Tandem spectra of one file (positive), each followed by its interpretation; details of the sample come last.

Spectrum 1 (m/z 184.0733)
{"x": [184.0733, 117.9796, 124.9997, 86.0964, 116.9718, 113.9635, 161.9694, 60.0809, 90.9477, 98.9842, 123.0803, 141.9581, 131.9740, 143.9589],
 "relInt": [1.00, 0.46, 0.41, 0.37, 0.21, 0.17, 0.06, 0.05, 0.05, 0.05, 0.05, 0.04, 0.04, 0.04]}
Ion formula C5H15NO4P+; adduct and structure open. Observed at 2.9 min. CE 25.

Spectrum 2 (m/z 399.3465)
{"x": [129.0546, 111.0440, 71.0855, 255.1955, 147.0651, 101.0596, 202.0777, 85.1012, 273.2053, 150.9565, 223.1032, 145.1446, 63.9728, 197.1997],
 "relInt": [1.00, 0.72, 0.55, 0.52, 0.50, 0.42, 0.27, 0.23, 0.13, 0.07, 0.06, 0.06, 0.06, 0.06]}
Ion C24H47O4+, likely [M+H]+ of C24H46O4; structure open. Class: Fatty Acyls. (p = 0.99). Observed at 2.9 min. CE 25.
Ranked candidates for C24H46O4 [M+H]+: bis(7-methyloctyl) hexanedioate, CC(C)CCCCCCOC(=O)CCCCC(=O)OCCCCCCC(C)C (21%) | bis(3,5,5-trimethylhexyl) hexanedioate, CC(CCOC(=O)CCCCC(=O)OCCC(C)CC(C)(C)C)CC(C)(C)C (5%) | not listed (74%)
Peaks: 71.0855: C5H11+ | 85.1012: C6H13+ | 101.0596: C5H9O2+ | 111.0440: C6H7O2+ | 129.0546: C6H9O3+ | 147.0651: C6H11O4+ | 255.1955: C15H27O3+ (C9H20O lost) | 273.2053: C15H29O4+ (C9H18 lost)

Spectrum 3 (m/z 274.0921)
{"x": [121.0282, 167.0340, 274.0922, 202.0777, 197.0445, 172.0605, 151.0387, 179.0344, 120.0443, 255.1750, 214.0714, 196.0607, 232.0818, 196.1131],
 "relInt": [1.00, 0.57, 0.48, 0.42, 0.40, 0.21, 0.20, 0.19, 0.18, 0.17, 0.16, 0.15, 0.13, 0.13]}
Tentatively N-acetylneuraminate, CC(=O)NC1C(O)CC(O)(C(=O)O)OC1C(O)C(O)CO (C11H19NO9, [M+H-2H2O]+). Class: Organooxygen compounds. (p = 0.58). Observed at 3.0 min. CE 25.
Ranked candidates: N-acetylneuraminate, CC(=O)NC1C(O)CC(O)(C(=O)O)OC1C(O)C(O)CO as [M+H-2H2O]+ (58%) | 5-N-Acetyl-2-deoxy-2,3-didehydro-neuraminic acid, CC(=O)NC1C(O)C=C(C(=O)O)OC1C(O)C(O)CO as [M+H-H2O]+ (18%) | CC(=O)NC1C2CC(O)(OC1C(O)C(O)CO)C(=O)O2 as [M+H-H2O]+ (4%) | not listed (20%)
Peaks: 120.0443: C7H6NO+ (C4H10O6 lost) | 121.0282: C7H5O2+ (C4H11NO5 lost) | 151.0387: C8H7O3+ (C3H9NO4 lost) | 167.0340: C8H7O4+ (C3H9NO3 lost) | 172.0605: C7H10NO4+ (C4H6O3 lost) | 179.0344: C9H7O4+ (C2H9NO3 lost) | 196.0607: C9H10NO4+ (C2H6O3 lost) | 197.0445: C9H9O5+ (C2H7NO2 lost) | 214.0714: C9H12NO5+ (C2H4O2 lost) | 232.0818: C9H14NO6+ (C2H2O lost) | 274.0922: precursor

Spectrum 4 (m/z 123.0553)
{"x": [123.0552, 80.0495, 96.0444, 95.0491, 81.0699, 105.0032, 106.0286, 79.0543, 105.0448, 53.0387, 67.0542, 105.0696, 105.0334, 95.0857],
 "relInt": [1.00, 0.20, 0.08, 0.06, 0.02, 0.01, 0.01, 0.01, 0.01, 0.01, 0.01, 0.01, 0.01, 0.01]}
[M+H]+ of C6H6N2O, probably Nicotinamide, NC(=O)c1cccnc1. Class: Pyridines and derivatives. (p = 0.82). Observed at 3.0 min. CE 25.
Ranked candidates for C6H6N2O [M+H]+: Nicotinamide, NC(=O)c1cccnc1 (82%) | not listed (18%)
Peaks: 53.0387: C4H5+ (C2H2N2O lost) | 80.0495: C5H6N+ (HNCO lost) | 96.0444: C5H6NO+ (HCN lost) | 105.0448: C6H5N2+ (H2O lost) | 106.0286: C6H4NO+ (NH3 lost) | 123.0552: precursor

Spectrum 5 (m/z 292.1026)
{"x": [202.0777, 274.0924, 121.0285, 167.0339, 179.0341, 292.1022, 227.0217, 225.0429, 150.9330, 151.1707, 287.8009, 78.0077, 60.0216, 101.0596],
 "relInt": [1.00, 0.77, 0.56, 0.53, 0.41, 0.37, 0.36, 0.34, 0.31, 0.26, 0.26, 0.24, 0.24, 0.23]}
Ion formula C11H18NO8+; adduct and structure open. Observed at 3.0 min. CE 25.

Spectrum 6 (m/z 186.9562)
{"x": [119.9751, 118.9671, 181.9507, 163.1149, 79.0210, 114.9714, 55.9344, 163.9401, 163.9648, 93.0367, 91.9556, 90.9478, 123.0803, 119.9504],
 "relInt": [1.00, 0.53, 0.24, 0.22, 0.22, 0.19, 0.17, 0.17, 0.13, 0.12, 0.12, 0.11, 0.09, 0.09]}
Reads as inorganic or metal-containing ion. (p = 0.80) The spectrum may be mixed. Observed at 3.0 min. CE 25.

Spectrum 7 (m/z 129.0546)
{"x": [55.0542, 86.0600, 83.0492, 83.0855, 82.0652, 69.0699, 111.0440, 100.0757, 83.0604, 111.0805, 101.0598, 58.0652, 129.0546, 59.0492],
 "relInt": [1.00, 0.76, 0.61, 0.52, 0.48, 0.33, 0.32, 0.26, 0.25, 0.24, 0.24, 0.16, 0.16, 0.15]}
Mass differences fit H2O to 111.0440, CO to 101.0598, CH2O2 to 83.0492, C2H2O3 to 55.0542. Small ions: 111.0440 C6H7O2+, 101.0598 C5H9O2+, 83.0604 C4H7N2+, 83.0492 C5H7O+, 69.0699 C5H9+, 59.0492 C3H7O+, 55.0542 C4H7+. Observed at 3.0 min. CE 25.

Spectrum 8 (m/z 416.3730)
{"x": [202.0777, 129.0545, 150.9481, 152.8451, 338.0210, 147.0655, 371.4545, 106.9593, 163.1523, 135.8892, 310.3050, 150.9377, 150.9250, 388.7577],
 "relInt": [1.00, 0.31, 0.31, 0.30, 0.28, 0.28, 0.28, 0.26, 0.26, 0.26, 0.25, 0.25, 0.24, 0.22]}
Tentative composition C24H50NO4+. Some main peaks are unassigned, so the spectrum may be mixed. Observed at 3.0 min. CE 25.

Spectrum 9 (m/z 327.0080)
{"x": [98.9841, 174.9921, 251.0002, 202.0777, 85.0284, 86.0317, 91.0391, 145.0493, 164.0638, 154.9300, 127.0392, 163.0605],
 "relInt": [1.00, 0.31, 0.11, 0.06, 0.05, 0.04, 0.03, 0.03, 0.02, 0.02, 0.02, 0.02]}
Tentative composition C9H19Cl3O4P+. (p = 0.80). Observed at 3.1 min. CE 25.
Ranked candidates for C9H18Cl3O4P [M+H]+: Tris(2-chloropropyl) phosphate, CC(Cl)COP(=O)(OCC(C)Cl)OCC(C)Cl (21%) | Tris(1-chloro-2-propyl)phosphate, CC(CCl)OP(=O)(OC(C)CCl)OC(C)CCl (17%) | bis(1-chloropropan-2-yl) 2-chloropropyl phosphate, CC(Cl)COP(=O)(OC(C)CCl)OC(C)CCl (6%) | 1-chloropropan-2-yl bis(2-chloropropyl) phosphate, CC(Cl)COP(=O)(OCC(C)Cl)OC(C)CCl (4%) | Tris(3-chloropropyl) phosphate, O=P(OCCCCl)(OCCCCl)OCCCCl (4%) | not listed (48%)

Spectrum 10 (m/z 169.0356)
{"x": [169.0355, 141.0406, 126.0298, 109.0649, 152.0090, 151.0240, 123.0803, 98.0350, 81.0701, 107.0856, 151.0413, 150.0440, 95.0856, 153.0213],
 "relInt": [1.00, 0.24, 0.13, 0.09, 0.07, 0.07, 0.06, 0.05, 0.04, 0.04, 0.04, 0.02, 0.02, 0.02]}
[M+H]+ of C5H4N4O3, probably Uric acid, O=c1[nH]c(=O)c2[nH]c(O)nc2[nH]1. Class: Imidazopyrimidines. This scan alone may not settle the call. (p = 0.82). Observed at 3.1 min. CE 25.
Ranked candidates for C5H4N4O3 [M+H]+: Uric acid, O=c1[nH]c(=O)c2[nH]c(O)nc2[nH]1 (82%) | 2,4-dihydro-1H-pyrazolo[4,3-d]pyrimidine-3,5,7-trione, O=c1[nH]c(=O)c2[nH][nH]c(=O)c2[nH]1 (4%) | not listed (14%)
Peaks: 98.0350: C3H4N3O+ (C2HNO2 lost) | 126.0298: C4H4N3O2+ (HNCO lost) | 141.0406: C4H5N4O2+ (CO lost) | 151.0240: C5H3N4O2+ (H2O lost) | 169.0355: precursor

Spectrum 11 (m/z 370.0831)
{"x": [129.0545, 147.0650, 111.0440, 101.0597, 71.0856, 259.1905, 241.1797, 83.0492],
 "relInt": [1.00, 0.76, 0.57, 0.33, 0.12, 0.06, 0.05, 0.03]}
Probably not a sample metabolite as such: magnesium adduct ion, MgC10H20NO12+. (p = 0.51). Observed at 3.1 min. CE 25.

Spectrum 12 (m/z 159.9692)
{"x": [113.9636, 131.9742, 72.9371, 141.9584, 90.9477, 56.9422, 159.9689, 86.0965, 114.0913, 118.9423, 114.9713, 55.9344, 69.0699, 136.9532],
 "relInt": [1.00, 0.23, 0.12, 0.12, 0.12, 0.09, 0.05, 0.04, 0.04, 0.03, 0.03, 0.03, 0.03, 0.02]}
Reads as inorganic or metal-containing ion. (p = 0.80). Observed at 3.2 min. CE 25.

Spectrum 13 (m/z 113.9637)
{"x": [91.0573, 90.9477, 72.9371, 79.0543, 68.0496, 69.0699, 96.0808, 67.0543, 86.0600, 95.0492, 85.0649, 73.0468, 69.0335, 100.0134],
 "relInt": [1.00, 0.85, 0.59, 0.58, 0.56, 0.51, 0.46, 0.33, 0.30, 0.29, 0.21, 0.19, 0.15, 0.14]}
Unassigned. Observed at 3.2 min. CE 25.

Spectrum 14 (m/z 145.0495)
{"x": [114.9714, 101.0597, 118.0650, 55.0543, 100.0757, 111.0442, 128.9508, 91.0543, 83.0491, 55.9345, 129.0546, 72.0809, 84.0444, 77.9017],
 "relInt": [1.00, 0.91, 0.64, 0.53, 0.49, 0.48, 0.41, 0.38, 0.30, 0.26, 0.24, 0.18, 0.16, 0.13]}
Tentative composition C6H9O4+. Some main peaks are unassigned, so the spectrum may be mixed. Observed at 3.2 min. CE 25.

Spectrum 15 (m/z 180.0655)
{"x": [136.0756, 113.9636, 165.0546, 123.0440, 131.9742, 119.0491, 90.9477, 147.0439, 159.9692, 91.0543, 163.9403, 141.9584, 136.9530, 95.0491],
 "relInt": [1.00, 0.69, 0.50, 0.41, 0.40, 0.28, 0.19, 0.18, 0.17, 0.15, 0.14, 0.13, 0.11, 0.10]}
Ion formula C9H10NO3+; adduct and structure open. This scan alone may not settle the call. Observed at 3.2 min. CE 25.

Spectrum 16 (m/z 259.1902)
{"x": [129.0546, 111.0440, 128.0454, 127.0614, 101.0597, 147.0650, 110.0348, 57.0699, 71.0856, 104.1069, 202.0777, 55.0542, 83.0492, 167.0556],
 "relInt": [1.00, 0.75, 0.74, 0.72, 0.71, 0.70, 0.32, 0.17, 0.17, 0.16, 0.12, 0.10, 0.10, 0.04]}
Likely Mono(2-ethylhexyl) adipate, CCCCC(CC)COC(=O)CCCCC(=O)O or a close isomer (C14H26O4, [M+H]+). Class: Fatty Acyls. (p = 0.78). Observed at 3.3 min. CE 25.
Ranked candidates for C14H26O4 [M+H]+: Mono(2-ethylhexyl) adipate, CCCCC(CC)COC(=O)CCCCC(=O)O (19%) | Diisobutyl adipate, CC(C)COC(=O)CCCCC(=O)OCC(C)C (4%) | not listed (77%)
Peaks: 55.0542: C4H7+ | 57.0699: C4H9+ | 71.0856: C5H11+ (C9H16O4 lost) | 83.0492: C5H7O+ (C9H20O3 lost) | 101.0597: C5H9O2+ (C9H18O2 lost) | 111.0440: C6H7O2+ (C8H20O2 lost) | 129.0546: C6H9O3+ (C8H18O lost) | 147.0650: C6H11O4+ (C8H16 lost)

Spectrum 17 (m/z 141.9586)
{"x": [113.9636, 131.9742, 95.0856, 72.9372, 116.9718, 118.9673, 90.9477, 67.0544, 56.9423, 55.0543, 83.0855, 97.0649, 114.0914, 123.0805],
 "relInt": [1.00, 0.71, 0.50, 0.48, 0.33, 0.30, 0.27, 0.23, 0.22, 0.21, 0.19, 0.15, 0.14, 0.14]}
Reads as inorganic or metal-containing ion. (p = 0.80). Observed at 3.4 min. CE 25.

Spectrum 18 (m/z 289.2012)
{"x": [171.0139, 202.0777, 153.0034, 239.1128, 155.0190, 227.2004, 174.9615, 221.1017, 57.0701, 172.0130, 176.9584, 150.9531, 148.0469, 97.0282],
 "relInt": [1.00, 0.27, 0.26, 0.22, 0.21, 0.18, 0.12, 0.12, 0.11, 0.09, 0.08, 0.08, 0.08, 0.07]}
Small ions: 57.0701 C4H9+. Observed at 3.4 min. CE 25.

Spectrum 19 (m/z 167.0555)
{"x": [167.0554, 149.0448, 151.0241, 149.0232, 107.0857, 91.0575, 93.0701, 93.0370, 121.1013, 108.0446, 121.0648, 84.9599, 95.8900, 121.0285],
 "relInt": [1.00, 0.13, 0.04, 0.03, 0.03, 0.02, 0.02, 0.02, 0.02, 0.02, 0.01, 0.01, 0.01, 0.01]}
Reads as siloxane background ion. (p = 0.95). Observed at 3.4 min. CE 25.

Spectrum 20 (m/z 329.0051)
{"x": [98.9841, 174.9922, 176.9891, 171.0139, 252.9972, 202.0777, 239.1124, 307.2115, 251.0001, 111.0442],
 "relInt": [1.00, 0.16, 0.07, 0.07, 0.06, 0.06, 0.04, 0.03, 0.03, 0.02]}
Tentative composition C9H19Cl3O4P+. What was isolated is the M+2 isotope of that ion. (p = 0.72). Observed at 3.4 min. CE 25.

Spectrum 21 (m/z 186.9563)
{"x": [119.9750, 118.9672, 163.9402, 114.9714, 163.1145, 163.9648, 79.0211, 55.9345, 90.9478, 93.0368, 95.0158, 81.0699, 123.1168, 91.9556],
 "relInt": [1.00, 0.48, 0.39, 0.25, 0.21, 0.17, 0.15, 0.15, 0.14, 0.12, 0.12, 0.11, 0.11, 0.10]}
Reads as inorganic or metal-containing ion. (p = 0.80). Observed at 3.4 min. CE 25.

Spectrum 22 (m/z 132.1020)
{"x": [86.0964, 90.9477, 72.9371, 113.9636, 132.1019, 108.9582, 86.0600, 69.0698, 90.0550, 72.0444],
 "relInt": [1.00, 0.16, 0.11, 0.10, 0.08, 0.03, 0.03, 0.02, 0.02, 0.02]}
Tentatively Isoleucine, CCC(C)C(N)C(=O)O or a related isomer (C6H13NO2, [M+H]+). Class: Carboxylic acids and derivatives. (p = 0.60). Observed at 3.5 min. CE 25.
Ranked candidates for C6H13NO2 [M+H]+: Isoleucine, CCC(C)C(N)C(=O)O (60%) | Leucine, CC(C)CC(N)C(=O)O (6%) | not listed (34%)
Peaks: 86.0964: C5H12N+ (CH2O2 lost) | 132.1019: precursor

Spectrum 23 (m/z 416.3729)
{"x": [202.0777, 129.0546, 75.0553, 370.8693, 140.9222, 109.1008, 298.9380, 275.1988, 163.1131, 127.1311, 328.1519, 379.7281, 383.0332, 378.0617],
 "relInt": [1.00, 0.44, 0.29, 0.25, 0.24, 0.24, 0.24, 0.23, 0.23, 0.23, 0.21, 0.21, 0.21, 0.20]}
Tentative composition C24H50NO4+. Some main peaks are unassigned, so the spectrum may be mixed. Observed at 3.5 min. CE 25.

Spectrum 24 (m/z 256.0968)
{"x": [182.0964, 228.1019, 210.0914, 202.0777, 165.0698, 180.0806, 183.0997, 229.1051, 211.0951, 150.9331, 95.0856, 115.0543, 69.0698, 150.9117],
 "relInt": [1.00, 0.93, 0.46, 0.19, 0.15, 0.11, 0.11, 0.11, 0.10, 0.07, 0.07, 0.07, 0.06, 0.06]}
Ion C15H14NO3+, likely [M+H]+ of C15H13NO3; structure open. (p = 0.78). Observed at 3.5 min. CE 25.
Ranked candidates for C15H13NO3 [M+H]+: O=Cc1ccc2n1C(Cc1ccccc1)C(=O)OC2 (16%) | not listed (84%)
Peaks: 69.0698: C5H9+ (C10H5NO3 lost) | 115.0543: C9H7+ (C6H7NO3 lost) | 165.0698: C13H9+ (C2H5NO3 lost) | 180.0806: C13H10N+ (C2H4O3 lost) | 182.0964: C13H12N+ (C2H2O3 lost) | 210.0914: C14H12NO+ (CH2O2 lost) | 228.1019: C14H14NO2+ (CO lost)

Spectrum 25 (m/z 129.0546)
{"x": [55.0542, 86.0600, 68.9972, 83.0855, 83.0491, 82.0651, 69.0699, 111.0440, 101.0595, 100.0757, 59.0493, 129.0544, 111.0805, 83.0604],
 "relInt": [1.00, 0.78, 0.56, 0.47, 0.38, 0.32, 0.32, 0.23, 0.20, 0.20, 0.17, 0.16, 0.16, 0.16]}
Mass differences fit H2O to 111.0440, CO to 101.0595, CH2O2 to 83.0491, C2H2O3 to 55.0542. Small ions: 111.0440 C6H7O2+, 101.0595 C5H9O2+, 83.0604 C4H7N2+, 83.0491 C5H7O+, 69.0699 C5H9+, 59.0493 C3H7O+, 55.0542 C4H7+. Observed at 3.5 min. CE 25.

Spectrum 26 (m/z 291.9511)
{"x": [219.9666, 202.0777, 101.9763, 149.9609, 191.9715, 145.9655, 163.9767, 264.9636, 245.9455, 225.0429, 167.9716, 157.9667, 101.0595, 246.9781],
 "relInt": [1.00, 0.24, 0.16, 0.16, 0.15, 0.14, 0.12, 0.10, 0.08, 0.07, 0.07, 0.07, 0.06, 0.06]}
Reads as inorganic or metal-containing ion. (p = 0.80). Observed at 3.7 min. CE 25.

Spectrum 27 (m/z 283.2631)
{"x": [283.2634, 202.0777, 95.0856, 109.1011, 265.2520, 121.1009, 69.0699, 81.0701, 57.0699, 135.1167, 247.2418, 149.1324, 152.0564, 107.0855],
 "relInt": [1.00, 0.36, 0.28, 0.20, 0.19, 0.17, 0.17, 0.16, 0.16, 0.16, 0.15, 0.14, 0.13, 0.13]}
Ion C18H35O2+, likely [M+H]+ of C18H34O2; structure open. (p = 0.95). Observed at 3.7 min. CE 25.
Ranked candidates for C18H34O2 [M+H]+: CC1(C)CC(C)(C)CC(O)(C2CC(C)(C)OC2(C)C)C1 (4%) | CC1(C)CC(C2CC(C(C)(C)C)CCC2O)C(C)(C)O1 (3%) | CC(C)CCCC(C)C1CCC2C(O)C(O)CCC12C (3%) | not listed (90%)
Peaks: 57.0699: C4H9+ | 69.0699: C5H9+ | 81.0701: C6H9+ | 95.0856: C7H11+ (C11H24O2 lost) | 107.0855: C8H11+ (C10H24O2 lost) | 109.1011: C8H13+ (C10H22O2 lost) | 121.1009: C9H13+ (C9H22O2 lost) | 135.1167: C10H15+ (C8H20O2 lost) | 149.1324: C11H17+ (C7H18O2 lost) | 247.2418: C18H31+ (2 H2O lost) | 265.2520: C18H33O+ (H2O lost) | 283.2634: precursor

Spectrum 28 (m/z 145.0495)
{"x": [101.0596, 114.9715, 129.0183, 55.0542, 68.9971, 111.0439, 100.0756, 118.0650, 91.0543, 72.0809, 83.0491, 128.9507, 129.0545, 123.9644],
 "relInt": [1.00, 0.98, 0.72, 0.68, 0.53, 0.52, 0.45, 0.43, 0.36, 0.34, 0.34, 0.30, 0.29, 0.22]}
Tentative composition C6H9O4+. Observed at 3.7 min. CE 25.

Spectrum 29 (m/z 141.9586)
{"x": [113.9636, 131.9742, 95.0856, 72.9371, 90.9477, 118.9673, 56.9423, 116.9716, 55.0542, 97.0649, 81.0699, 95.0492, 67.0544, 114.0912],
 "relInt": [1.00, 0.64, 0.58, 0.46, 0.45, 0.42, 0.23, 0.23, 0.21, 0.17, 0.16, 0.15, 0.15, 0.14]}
Reads as inorganic or metal-containing ion. (p = 0.80). Observed at 3.7 min. CE 25.

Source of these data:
Organism or sample type: Homo sapiens
Mass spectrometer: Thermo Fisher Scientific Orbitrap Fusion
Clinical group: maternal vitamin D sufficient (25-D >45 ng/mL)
Extract: methanol
Material: breast milk
This injection: sample source: Maternal Breast Milk MS Ionization; vitamin d status: High; chromatography: Reversed phase; Phenomenex Luna C18 (100 mm x 1 mm, 3-micron, 100 angstrom Pore)
Study: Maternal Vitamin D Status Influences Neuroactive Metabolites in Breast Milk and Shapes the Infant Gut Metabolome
